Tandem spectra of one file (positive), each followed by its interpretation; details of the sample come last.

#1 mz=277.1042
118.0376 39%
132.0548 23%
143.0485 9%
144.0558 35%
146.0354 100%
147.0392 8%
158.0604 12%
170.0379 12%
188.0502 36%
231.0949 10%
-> Reads as calcium adduct ion (CaC13H21N2S+). RT = 79 s

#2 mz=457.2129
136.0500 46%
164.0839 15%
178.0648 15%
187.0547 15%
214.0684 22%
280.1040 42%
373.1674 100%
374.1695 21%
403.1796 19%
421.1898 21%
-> Losses from the precursor: 2 H2O to 421.1898, 3 H2O to 403.1796. Formula candidates: C20H33N4O6S+ (score 0.21, explains 96%). RT = 81 s

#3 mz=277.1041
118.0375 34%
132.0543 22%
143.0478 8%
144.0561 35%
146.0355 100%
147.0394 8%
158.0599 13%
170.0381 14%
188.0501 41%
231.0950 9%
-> Reads as calcium adduct ion (CaC13H21N2S+). RT = 82 s

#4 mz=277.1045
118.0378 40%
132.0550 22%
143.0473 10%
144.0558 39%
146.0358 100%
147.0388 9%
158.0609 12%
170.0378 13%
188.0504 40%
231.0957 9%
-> Reads as calcium adduct ion (CaC13H21N2S+). RT = 83 s

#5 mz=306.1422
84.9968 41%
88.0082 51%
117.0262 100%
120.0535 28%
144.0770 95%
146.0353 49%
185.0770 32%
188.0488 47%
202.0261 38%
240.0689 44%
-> No annotation. RT = 85 s

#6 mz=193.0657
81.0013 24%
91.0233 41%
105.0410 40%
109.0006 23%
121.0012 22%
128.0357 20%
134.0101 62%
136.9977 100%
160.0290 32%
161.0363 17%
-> Not annotated. RT = 85 s

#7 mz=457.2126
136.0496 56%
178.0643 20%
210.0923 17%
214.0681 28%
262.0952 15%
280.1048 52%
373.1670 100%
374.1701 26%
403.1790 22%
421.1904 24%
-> Losses from the precursor: 2 H2O to 421.1904, 3 H2O to 403.1790. RT = 86 s

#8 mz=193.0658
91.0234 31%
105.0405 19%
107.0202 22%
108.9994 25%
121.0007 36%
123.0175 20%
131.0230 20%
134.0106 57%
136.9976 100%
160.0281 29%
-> Unassigned. RT = 87 s

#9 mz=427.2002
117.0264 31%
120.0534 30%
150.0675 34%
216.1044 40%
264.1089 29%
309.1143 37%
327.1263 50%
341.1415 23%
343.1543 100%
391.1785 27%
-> Losses from the precursor: 2 H2O to 391.1785. RT = 87 s

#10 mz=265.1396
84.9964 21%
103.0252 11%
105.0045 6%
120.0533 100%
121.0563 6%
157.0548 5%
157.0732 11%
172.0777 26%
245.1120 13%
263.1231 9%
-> Formula candidates: C10H21N2O6+ (score 0.11, explains 46%). RT = 88 s

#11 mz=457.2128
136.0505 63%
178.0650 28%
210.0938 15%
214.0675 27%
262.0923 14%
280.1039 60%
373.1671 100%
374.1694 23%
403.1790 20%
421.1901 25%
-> Losses from the precursor: 2 H2O to 421.1901, 3 H2O to 403.1790. Formula candidates: C20H33N4O6S+ (score 0.21, explains 92%). RT = 88 s

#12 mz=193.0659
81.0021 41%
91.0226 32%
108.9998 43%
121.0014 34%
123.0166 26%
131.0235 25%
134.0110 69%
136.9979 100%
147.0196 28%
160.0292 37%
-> No annotation. RT = 89 s

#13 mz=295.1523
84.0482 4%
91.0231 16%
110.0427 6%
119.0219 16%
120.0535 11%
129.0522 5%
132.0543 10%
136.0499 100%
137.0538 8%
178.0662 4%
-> Not annotated. RT = 89 s

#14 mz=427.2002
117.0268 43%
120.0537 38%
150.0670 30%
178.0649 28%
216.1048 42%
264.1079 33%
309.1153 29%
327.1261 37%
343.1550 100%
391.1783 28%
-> Losses from the precursor: 2 H2O to 391.1783. RT = 93 s

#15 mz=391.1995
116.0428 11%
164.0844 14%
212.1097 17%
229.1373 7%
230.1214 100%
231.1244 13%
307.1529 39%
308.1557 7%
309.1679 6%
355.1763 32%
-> Losses from the precursor: 2 H2O to 355.1763. RT = 93 s

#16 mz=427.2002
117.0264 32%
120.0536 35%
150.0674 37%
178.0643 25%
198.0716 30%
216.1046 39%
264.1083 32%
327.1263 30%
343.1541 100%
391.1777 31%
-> Losses from the precursor: 2 H2O to 391.1777. RT = 94 s

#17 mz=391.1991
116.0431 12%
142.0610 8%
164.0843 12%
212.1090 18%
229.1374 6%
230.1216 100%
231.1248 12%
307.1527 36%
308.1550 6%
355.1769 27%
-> Losses from the precursor: 2 H2O to 355.1769. Fragments with one fitting formula: 142.0610 C5H8N3O2+. RT = 95 s

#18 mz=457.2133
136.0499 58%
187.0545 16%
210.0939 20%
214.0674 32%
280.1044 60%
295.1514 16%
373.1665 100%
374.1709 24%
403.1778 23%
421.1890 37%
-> Unassigned. RT = 99 s

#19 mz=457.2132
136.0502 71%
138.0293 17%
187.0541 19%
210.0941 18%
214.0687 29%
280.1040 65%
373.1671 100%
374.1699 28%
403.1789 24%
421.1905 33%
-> Losses from the precursor: 2 H2O to 421.1905, 3 H2O to 403.1789. Fragments with one fitting formula: 138.0293 C5H4N3O2+. RT = 100 s

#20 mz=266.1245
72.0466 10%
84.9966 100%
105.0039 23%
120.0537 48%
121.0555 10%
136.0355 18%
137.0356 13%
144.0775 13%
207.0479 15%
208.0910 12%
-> Unassigned. RT = 102 s

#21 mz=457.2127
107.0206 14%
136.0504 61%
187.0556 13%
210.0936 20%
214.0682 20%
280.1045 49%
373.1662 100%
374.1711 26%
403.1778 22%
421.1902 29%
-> Losses from the precursor: 2 H2O to 421.1902. RT = 103 s

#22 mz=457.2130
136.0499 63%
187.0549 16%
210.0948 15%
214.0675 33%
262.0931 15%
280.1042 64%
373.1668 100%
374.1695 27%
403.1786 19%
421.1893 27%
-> Losses from the precursor: 2 H2O to 421.1893, 3 H2O to 403.1786. RT = 105 s

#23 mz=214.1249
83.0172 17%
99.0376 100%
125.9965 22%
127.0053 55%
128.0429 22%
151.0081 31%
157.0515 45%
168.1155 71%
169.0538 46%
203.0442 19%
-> No annotation. RT = 110 s

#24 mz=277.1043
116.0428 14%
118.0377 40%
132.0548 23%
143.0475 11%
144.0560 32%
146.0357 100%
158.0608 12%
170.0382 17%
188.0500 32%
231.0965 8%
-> Reads as calcium adduct ion (CaC13H21N2S+). RT = 111 s

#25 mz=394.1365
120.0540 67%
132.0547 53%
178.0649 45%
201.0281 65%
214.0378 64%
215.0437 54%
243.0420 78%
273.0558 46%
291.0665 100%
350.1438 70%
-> Fragments with one fitting formula: 132.0547 C7H6N3+. RT = 112 s

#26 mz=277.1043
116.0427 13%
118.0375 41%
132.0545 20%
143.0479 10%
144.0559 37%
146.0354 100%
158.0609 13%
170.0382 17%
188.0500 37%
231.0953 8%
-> Reads as calcium adduct ion (CaC13H21N2S+). RT = 113 s

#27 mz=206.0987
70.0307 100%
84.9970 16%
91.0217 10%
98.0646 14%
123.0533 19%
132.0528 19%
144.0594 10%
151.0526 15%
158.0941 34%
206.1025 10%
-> Losses from the precursor: CH4S to 158.0941. RT = 113 s

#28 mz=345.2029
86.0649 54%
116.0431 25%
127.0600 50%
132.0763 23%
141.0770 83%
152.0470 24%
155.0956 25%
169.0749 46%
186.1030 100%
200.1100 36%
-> Fragments with one fitting formula: 141.0770 C5H9N4O+. RT = 115 s

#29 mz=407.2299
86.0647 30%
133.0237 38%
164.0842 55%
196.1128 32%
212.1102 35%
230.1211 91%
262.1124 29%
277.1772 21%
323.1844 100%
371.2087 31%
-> Losses from the precursor: 2 H2O to 371.2087. RT = 131 s

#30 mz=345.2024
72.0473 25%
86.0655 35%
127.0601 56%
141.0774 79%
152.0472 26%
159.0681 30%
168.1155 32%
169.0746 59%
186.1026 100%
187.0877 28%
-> Not annotated. RT = 132 s

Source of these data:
Species: Aspropaxillus giganteus
Instrument: impact HD
Extract: methanol
Setting: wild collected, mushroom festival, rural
Material: mushroom fruiting body tissue
Study: Mount Pisgah Mushrooms 2019 Samples
Tags: Mushrooms, Mount Pisgah
MassIVE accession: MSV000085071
